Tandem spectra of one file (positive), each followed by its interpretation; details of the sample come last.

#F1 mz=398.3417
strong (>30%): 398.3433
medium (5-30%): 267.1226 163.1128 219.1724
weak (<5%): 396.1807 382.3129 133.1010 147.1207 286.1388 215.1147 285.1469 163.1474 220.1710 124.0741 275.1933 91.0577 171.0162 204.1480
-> Ion formula probably C27H44NO+. A better scan would help confirm this. RT 3.5 min.

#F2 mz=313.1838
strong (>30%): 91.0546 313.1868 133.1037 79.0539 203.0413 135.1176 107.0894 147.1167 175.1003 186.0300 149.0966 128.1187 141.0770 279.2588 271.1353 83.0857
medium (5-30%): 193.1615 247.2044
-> Mass differences fit C3H6 to 271.1353. Small ions: 147.1167 C11H15+, 91.0546 C7H7+, 79.0539 C6H7+. Often a marker: 91.0546 (benzyl or tropylium); isomers are possible. Candidate ion formulas, none certain: C17H29O3S+ 0.09. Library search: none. RT 3.6 min.

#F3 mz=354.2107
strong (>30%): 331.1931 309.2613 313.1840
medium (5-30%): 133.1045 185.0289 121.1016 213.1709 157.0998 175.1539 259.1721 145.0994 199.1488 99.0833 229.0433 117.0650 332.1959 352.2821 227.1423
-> Small ions: 121.1016 C9H13+. No formula scored well. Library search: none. RT 3.6 min.

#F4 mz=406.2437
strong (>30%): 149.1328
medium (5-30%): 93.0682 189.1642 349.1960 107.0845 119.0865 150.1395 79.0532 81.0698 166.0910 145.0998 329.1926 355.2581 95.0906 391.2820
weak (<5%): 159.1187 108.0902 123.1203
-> Ion formula probably C19H36NO8+. Estimated probability 0.63. RT 3.6 min.

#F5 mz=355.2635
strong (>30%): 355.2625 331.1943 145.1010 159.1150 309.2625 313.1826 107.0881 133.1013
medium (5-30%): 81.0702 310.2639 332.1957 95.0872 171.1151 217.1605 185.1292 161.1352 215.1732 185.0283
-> The ion is C24H35O2+. Much of the strong signal is not assigned to this ion. RT 3.6 min.

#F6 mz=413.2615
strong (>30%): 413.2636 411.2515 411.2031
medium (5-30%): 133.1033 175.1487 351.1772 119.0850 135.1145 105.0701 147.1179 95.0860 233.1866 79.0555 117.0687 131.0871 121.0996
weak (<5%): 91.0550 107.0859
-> Small ions: 119.0850 C9H11+, 107.0859 C8H11+, 105.0701 C8H9+. No formula scored well. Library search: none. RT 3.6 min.

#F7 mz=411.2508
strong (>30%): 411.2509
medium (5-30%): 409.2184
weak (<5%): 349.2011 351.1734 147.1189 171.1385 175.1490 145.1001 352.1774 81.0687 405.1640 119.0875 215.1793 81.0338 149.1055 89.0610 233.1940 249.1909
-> Ion formula probably C24H36NaO4+. A better scan would help confirm this. RT 3.6 min.

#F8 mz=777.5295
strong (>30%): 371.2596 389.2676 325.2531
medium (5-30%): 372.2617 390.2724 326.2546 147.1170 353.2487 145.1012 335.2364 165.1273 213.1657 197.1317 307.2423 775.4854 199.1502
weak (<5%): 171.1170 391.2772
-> The ion is C48H73O8+. RT 3.7 min.

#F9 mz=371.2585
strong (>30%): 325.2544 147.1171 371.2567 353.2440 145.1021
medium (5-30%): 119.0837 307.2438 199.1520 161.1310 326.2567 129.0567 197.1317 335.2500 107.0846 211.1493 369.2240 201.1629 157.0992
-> The ion is C24H35O3+. A better scan would help confirm this. RT 3.7 min.

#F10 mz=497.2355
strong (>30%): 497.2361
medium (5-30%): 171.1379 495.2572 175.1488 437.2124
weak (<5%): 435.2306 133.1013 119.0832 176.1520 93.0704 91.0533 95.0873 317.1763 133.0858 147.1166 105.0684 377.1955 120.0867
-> Mass differences fit C2H4O2 to 437.2124. Small ions: 171.1379 C10H19O2+, 133.1013 C10H13+, 133.0858 C6H13O3+. No formula scored well. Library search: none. RT 3.7 min.

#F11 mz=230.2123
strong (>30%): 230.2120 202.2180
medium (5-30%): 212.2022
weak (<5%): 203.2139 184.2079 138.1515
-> Mass differences fit H2O to 212.2022, CO to 202.2180. The ion is C13H28NO2+. A better scan would help confirm this. RT 3.7 min.

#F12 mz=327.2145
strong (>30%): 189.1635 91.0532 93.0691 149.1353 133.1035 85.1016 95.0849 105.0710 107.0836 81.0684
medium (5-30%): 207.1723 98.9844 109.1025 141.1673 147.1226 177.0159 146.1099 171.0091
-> Small ions: 95.0849 C7H11+, 93.0691 C7H9+, 85.1016 C6H13+. No formula scored well. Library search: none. RT 3.7 min.

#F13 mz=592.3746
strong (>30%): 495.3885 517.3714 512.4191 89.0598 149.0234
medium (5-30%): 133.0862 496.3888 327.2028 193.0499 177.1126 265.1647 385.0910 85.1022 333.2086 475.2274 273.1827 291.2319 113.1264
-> Ion formula probably C26H58NO11S+. This ion alone may not settle the call. Estimated probability 0.52. RT 3.7 min.

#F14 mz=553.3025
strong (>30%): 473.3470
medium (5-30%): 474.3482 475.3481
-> Ion formula probably C24H50NaO10S+. This ion alone may not settle the call. RT 3.7 min.

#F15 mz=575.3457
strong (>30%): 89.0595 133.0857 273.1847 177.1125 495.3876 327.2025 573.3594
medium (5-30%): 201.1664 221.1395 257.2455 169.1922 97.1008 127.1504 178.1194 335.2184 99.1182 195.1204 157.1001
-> Mass differences fit SO3 to 495.3876. [M+H]+ of C26H54O11S; a weak lead is CCCCCCCCCCCCOCCOCCOCCOCCOCCOCCOCCOS(=O)(=O)O or something close to it. Estimated probability 0.64. RT 3.8 min.
Ranked candidates for C26H54O11S [M+H]+: CCCCCCCCCCCCOCCOCCOCCOCCOCCOCCOCCOS(=O)(=O)O (0.64); none of these (0.36)

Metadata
Sample origin: Homo sapiens
Instrument: maXis
Study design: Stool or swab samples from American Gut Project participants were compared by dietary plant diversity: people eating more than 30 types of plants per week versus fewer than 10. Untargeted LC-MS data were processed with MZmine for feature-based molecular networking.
Treatment: diet with fewer than 10 types of plants
Method: maXis QTOF LC-MS
Project: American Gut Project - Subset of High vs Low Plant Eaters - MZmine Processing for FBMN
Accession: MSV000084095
